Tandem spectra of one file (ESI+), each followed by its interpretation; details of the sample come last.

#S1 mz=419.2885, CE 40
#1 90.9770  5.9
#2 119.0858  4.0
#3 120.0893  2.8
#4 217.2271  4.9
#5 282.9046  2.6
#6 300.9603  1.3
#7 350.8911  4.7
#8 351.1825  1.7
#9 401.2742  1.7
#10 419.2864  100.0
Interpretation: Fragments with one fitting formula: 119.0858 C9H11+. Retention 406 s.

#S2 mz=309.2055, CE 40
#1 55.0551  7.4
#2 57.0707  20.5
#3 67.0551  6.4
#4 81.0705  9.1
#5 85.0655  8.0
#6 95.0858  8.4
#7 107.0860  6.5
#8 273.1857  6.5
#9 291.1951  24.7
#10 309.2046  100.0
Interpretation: Mass differences fit H2O to 291.1951, 2 H2O to 273.1857. Fragments with one fitting formula: 107.0860 C8H11+, 95.0858 C7H11+, 85.0655 C5H9O+, 81.0705 C6H9+, 57.0707 C4H9+. Retention 406 s.

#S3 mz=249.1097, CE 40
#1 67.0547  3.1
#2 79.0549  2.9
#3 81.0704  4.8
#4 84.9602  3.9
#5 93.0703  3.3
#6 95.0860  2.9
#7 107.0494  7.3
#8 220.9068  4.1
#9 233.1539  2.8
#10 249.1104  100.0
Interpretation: Fragments with one fitting formula: 107.0494 C7H7O+, 95.0860 C7H11+, 93.0703 C7H9+, 81.0704 C6H9+, 79.0549 C6H7+, 67.0547 C5H7+. Retention 407 s.

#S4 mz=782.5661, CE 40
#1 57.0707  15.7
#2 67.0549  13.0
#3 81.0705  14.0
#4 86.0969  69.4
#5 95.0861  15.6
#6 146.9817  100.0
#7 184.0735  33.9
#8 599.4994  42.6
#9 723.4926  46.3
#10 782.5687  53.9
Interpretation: Ion formula probably C42H82NNaO8P+. Estimated probability 0.64. Retention 407 s.
Fragment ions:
- 57.0707 C4H9+
- 67.0549 C5H7+
- 81.0705 C6H9+
- 86.0969 C5H12N+
- 95.0861 C7H11+
- 146.9817 C2H5NaO4P+
- 782.5687 C42H82NNaO8P+ precursor

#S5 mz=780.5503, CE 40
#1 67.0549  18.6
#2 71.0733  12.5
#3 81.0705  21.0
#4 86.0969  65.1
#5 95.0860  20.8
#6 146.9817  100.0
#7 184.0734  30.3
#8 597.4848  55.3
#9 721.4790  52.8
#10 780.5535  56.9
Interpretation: Likely formula C42H80NO8P ([M+Na]+, ion C42H80NNaO8P+). Estimated probability 0.89. Retention 407 s.
Fragment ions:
- 67.0549 C5H7+
- 81.0705 C6H9+
- 86.0969 C5H12N+
- 95.0860 C7H11+
- 146.9817 C2H5NaO4P+
- 721.4790 C39H71NaO8P+ (C3H9N lost)
- 780.5535 C42H80NNaO8P+ precursor

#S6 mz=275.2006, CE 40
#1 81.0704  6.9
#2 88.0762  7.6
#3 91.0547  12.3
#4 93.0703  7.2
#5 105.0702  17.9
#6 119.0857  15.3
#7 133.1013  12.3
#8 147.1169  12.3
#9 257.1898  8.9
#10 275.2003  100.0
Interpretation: Mass differences fit H2O to 257.1898. Fragments with one fitting formula: 147.1169 C11H15+, 133.1013 C10H13+, 119.0857 C9H11+, 105.0702 C8H9+, 93.0703 C7H9+, 91.0547 C7H7+, 81.0704 C6H9+. Retention 407 s.

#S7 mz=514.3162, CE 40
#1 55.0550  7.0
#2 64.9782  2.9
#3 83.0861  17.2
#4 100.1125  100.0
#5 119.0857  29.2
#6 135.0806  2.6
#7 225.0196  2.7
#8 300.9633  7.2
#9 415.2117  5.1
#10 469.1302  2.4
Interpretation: Ion formula probably C30H44NO6+. Estimated probability 0.81. Retention 408 s.
Fragment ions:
- 55.0550 C4H7+
- 83.0861 C6H11+
- 100.1125 C6H14N+
- 119.0857 C9H11+
- 415.2117 C24H31O6+ (C6H13N lost)

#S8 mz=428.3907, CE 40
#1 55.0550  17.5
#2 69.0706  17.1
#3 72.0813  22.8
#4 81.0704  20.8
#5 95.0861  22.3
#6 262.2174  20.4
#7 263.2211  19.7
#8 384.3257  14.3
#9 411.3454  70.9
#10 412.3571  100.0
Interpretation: Ion formula probably C29H50NO+. Another ion of the same compound would help confirm this. Estimated probability 0.66. Retention 408 s.
Fragment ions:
- 55.0550 C4H7+
- 69.0706 C5H9+
- 81.0704 C6H9+
- 95.0861 C7H11+
- 262.2174 C17H28NO+ (C12H22 lost)
- 384.3257 C26H42NO+ (C3H8 lost)
- 412.3571 C28H46NO+ (CH4 lost)

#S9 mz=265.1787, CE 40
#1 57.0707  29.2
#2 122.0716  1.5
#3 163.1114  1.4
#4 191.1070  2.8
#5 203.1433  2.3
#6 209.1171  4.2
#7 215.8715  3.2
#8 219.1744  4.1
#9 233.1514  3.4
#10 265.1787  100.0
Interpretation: Ion formula probably C14H26NaO3+. Estimated probability 0.63. Retention 408 s.
Fragment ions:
- 57.0707 C4H9+
- 163.1114 C11H15O+ (C3H11NaO2 lost)
- 233.1514 C13H22NaO2+ (CH4O lost)
- 265.1787 C14H26NaO3+ precursor

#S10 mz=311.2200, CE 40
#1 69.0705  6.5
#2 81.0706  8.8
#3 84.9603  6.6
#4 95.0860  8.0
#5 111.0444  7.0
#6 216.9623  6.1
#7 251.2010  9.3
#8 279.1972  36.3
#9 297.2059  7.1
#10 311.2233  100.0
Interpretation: Ion formula probably C18H31O4+. Estimated probability 0.79. Retention 408 s.
Fragment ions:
- 69.0705 C5H9+
- 81.0706 C6H9+
- 95.0860 C7H11+
- 111.0444 C6H7O2+
- 251.2010 C16H27O2+ (C2H4O2 lost)
- 279.1972 C17H27O3+ (CH4O lost)
- 297.2059 C17H29O4+ (CH2 lost)
- 311.2233 C18H31O4+ precursor

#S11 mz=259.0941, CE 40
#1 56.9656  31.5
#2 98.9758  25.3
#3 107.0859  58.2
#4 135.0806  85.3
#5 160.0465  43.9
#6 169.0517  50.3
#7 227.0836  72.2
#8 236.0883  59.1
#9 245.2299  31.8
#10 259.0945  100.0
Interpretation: Ion formula C13H16NaO4+; adduct and structure open. Another ion of the same compound would help confirm this. The spectrum may be mixed. Retention 408 s.

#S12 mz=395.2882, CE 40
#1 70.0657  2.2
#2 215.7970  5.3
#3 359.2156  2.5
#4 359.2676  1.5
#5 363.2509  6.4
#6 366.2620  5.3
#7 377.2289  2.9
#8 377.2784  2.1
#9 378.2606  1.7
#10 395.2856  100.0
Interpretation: Mass differences fit H2O to 377.2784, 2 H2O to 359.2676. Fragments with one fitting formula: 70.0657 C4H8N+. Retention 408 s.

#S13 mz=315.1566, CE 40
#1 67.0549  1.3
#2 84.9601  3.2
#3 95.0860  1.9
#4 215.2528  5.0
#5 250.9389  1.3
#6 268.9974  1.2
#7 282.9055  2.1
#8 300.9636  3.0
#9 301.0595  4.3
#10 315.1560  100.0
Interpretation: Ion formula C17H24NaO4+; adduct and structure open. Another ion of the same compound would help confirm this. Retention 408 s.

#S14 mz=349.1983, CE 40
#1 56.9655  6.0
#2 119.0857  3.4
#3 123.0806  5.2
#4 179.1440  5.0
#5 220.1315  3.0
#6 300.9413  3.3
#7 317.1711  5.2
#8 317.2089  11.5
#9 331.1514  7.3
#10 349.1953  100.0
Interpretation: Fragments with one fitting formula: 123.0806 C8H11O+, 119.0857 C9H11+. The spectrum may be mixed. Retention 408 s.

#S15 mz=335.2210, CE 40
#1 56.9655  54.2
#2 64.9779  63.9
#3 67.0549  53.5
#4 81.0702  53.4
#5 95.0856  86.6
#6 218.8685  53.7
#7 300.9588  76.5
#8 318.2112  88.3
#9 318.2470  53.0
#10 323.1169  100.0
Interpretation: Ion formula probably C20H31O4+. This scan alone may not settle the call. Some main peaks are unassigned, so the spectrum may be mixed. Retention 408 s.

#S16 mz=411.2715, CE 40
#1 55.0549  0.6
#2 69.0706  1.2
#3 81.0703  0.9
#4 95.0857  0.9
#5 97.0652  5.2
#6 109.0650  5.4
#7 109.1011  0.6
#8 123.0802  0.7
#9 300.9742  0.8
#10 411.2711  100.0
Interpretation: Ranked ion formulas (unconfirmed): C27H39OS+ (87% of fragment height); C21H40NaO6+ (93% of fragment height). Fragments with one fitting formula: 109.1011 C8H13+, 109.0650 C7H9O+, 97.0652 C6H9O+, 95.0857 C7H11+, 81.0703 C6H9+, 69.0706 C5H9+, 55.0549 C4H7+. Retention 408 s.

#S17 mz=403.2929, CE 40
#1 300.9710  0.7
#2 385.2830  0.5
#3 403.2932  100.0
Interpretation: Ion formula C22H40N2NaO3+; adduct and structure open. This scan alone may not settle the call. Retention 408 s.

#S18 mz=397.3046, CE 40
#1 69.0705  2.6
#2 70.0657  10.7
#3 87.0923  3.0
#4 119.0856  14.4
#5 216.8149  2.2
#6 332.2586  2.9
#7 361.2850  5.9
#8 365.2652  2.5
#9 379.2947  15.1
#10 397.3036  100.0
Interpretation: Mass differences fit H2O to 379.2947, 2 H2O to 361.2850. Fragments with one fitting formula: 119.0856 C9H11+, 87.0923 C4H11N2+, 70.0657 C4H8N+, 69.0705 C5H9+. Retention 409 s.

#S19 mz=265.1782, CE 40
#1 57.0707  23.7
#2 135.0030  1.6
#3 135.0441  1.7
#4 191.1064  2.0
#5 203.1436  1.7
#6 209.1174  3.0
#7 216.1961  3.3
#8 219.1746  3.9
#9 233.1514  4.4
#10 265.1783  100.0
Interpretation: Ion formula probably C14H26NaO3+. Estimated probability 0.63. Retention 409 s.
Fragment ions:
- 57.0707 C4H9+
- 233.1514 C13H22NaO2+ (CH4O lost)
- 265.1783 C14H26NaO3+ precursor

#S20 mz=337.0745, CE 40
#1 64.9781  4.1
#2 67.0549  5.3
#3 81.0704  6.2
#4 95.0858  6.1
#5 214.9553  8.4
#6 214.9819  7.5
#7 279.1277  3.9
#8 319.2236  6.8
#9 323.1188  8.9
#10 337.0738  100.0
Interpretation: Fragments with one fitting formula: 95.0858 C7H11+, 81.0704 C6H9+, 67.0549 C5H7+. The spectrum may be mixed. Retention 409 s.

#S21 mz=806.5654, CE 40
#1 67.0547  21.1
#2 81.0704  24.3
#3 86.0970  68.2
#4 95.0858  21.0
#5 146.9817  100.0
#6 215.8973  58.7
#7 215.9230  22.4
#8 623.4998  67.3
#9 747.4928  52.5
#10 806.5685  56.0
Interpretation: Likely formula C44H82NO8P ([M+Na]+, ion C44H82NNaO8P+). Class: Glycerophospholipids. Estimated probability 0.80. Retention 409 s.
Fragment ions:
- 67.0547 C5H7+
- 81.0704 C6H9+
- 86.0970 C5H12N+
- 95.0858 C7H11+
- 146.9817 C2H5NaO4P+
- 747.4928 C41H73NaO8P+ (C3H9N lost)
- 806.5685 C44H82NNaO8P+ precursor

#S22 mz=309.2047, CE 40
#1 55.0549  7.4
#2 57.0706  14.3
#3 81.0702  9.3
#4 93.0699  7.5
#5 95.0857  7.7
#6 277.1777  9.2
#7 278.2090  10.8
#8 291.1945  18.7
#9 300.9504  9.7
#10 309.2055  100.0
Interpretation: Ion formula probably C18H29O4+. This scan alone may not settle the call. Estimated probability 0.81. The spectrum may be mixed. Retention 409 s.
Fragment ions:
- 55.0549 C4H7+
- 57.0706 C4H9+
- 81.0702 C6H9+
- 93.0699 C7H9+
- 95.0857 C7H11+
- 309.2055 C18H29O4+ precursor

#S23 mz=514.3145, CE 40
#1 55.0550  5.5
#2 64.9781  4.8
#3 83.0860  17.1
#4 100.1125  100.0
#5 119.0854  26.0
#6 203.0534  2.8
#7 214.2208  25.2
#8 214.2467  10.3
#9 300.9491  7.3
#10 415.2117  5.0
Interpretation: Ion formula probably C30H44NO6+. Estimated probability 0.81. Retention 409 s.
Fragment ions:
- 55.0550 C4H7+
- 83.0860 C6H11+
- 100.1125 C6H14N+
- 119.0854 C9H11+
- 415.2117 C24H31O6+ (C6H13N lost)

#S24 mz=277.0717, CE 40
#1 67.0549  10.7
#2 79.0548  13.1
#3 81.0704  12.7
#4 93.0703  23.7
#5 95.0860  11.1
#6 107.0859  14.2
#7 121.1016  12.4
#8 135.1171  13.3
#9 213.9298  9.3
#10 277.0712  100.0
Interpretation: Fragments with one fitting formula: 107.0859 C8H11+, 93.0703 C7H9+, 81.0704 C6H9+, 79.0548 C6H7+, 67.0549 C5H7+. Retention 410 s.

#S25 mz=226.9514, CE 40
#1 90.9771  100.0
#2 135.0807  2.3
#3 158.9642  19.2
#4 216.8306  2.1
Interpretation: Likely salt cluster ion: C3H3O6Na4+. Estimated probability 0.97. Retention 410 s.

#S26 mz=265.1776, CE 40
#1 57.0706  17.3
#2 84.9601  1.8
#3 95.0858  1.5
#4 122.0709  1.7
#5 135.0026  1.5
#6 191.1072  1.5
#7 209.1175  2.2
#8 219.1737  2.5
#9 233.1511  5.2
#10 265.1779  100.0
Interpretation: Ion formula probably C14H26NaO3+. Estimated probability 0.63. Retention 410 s.
Fragment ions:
- 57.0706 C4H9+
- 95.0858 C7H11+ (C7H15NaO3 lost)
- 233.1511 C13H22NaO2+ (CH4O lost)
- 265.1779 C14H26NaO3+ precursor

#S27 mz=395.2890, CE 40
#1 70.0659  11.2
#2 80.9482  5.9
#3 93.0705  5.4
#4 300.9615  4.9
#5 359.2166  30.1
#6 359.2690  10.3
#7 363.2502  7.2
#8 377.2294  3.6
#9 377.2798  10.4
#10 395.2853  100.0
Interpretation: Mass differences fit H2O to 377.2798, 2 H2O to 359.2690. Fragments with one fitting formula: 93.0705 C7H9+, 70.0659 C4H8N+. The spectrum may be mixed. Retention 410 s.

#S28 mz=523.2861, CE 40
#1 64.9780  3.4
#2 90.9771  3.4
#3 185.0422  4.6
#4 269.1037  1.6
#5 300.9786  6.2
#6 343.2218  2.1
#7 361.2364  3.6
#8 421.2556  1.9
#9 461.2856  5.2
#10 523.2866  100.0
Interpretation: Ion formula C26H44NaO9+; adduct and structure open. This scan alone may not settle the call. Retention 410 s.

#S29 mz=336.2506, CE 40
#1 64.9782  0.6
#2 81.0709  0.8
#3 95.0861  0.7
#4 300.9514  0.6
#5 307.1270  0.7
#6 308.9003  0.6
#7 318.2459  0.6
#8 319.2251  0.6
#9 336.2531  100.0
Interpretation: Ion formula probably C18H35NNaO3+. Retention 410 s.

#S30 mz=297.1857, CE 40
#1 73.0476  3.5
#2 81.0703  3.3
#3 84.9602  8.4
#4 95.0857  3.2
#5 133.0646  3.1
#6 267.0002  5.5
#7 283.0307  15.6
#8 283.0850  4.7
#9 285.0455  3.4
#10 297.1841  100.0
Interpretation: Fragments with one fitting formula: 95.0857 C7H11+, 81.0703 C6H9+. Retention 411 s.

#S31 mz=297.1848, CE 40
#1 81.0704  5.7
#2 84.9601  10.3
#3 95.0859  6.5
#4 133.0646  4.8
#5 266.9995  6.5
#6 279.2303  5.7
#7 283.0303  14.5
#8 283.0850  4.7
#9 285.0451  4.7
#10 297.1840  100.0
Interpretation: Likely magnesium adduct ion: MgC14H29N2OS+. This scan alone may not settle the call. Estimated probability 0.93. Retention 411 s.

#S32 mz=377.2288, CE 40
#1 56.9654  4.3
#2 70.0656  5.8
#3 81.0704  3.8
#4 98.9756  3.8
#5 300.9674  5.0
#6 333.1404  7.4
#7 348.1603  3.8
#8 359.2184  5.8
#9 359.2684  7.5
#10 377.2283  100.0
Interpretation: Mass differences fit H2O to 359.2184. Fragments with one fitting formula: 81.0704 C6H9+, 70.0656 C4H8N+. Retention 412 s.

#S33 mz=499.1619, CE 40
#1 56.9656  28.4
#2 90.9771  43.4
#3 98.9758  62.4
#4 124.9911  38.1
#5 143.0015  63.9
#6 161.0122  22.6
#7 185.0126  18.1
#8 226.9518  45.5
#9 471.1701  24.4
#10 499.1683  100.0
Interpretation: Not annotated. Retention 412 s.

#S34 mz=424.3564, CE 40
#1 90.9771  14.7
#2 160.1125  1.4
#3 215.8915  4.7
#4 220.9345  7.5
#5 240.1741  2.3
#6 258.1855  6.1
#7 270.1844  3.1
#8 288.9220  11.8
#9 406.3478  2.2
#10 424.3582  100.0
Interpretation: Ion formula probably C29H46NO+. Another ion of the same compound would help confirm this. Retention 412 s.

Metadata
Sample origin: Triticum aestivum
Acquired on: Thermo Q Exactive HF-X Orbitrap
Extract: 80% methanol
Method: positive polarity, C18
Strain: Zhoumai 22
Material: grain
Sample: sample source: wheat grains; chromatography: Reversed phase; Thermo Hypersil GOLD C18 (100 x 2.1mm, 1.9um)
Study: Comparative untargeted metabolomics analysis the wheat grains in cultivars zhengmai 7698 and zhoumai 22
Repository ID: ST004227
